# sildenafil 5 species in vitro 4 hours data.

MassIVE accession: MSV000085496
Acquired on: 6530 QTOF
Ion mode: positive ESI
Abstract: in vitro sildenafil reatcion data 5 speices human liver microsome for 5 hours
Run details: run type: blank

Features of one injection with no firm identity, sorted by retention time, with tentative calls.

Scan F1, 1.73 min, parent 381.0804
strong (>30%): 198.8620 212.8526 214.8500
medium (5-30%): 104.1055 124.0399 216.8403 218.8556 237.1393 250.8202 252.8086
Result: Likely inorganic or metal-containing ion. Confidence 0.65.

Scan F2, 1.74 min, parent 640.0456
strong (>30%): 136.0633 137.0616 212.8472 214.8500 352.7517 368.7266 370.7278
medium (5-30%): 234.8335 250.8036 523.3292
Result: Best ion formula, uncertain: C15H25N5O17P3+. Some main peaks are unassigned, so the spectrum may be mixed.

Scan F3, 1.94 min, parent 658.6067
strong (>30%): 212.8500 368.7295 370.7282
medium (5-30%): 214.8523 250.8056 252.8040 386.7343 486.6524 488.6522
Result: Likely inorganic or metal-containing ion. Confidence 0.80.

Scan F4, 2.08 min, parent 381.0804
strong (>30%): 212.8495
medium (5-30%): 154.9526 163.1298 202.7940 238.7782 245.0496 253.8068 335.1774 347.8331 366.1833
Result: Likely inorganic or metal-containing ion. Confidence 0.65.

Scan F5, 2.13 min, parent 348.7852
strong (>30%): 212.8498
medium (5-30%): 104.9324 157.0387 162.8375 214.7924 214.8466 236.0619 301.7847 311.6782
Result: Likely inorganic or metal-containing ion. Confidence 0.65.

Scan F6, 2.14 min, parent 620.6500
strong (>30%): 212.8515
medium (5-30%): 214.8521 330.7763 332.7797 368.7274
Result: Likely inorganic or metal-containing ion. Confidence 0.80.

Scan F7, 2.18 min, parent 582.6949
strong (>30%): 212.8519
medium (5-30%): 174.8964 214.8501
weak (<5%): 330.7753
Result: Likely inorganic or metal-containing ion. Confidence 0.80.

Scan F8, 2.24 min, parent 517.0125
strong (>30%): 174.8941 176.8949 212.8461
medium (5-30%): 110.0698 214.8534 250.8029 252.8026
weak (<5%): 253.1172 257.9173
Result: Likely inorganic or metal-containing ion. Confidence 0.65.

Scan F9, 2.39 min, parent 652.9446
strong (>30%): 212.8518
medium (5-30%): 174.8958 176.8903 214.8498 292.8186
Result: Likely inorganic or metal-containing ion. Confidence 0.80.

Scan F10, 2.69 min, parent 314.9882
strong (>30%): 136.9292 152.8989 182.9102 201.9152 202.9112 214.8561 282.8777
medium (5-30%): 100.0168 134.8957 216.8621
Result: Likely inorganic or metal-containing ion. Confidence 0.65.

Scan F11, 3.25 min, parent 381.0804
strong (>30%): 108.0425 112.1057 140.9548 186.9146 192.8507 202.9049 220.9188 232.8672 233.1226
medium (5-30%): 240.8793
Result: Likely inorganic or metal-containing ion. Confidence 0.65.

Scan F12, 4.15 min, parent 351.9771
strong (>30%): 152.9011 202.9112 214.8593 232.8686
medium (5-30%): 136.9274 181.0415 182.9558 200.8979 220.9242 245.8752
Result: Likely inorganic or metal-containing ion. Confidence 0.65.

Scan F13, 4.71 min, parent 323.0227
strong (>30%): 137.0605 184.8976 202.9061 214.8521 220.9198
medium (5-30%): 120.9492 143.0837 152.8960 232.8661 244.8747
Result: Likely inorganic or metal-containing ion. Confidence 0.65.

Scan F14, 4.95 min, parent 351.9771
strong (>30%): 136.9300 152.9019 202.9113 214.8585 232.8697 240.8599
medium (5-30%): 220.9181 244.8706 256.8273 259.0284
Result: Likely inorganic or metal-containing ion. Confidence 0.65.

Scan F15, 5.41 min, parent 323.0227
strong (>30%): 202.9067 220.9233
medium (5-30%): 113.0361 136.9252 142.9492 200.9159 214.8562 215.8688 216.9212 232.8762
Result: Likely inorganic or metal-containing ion. Confidence 0.65.
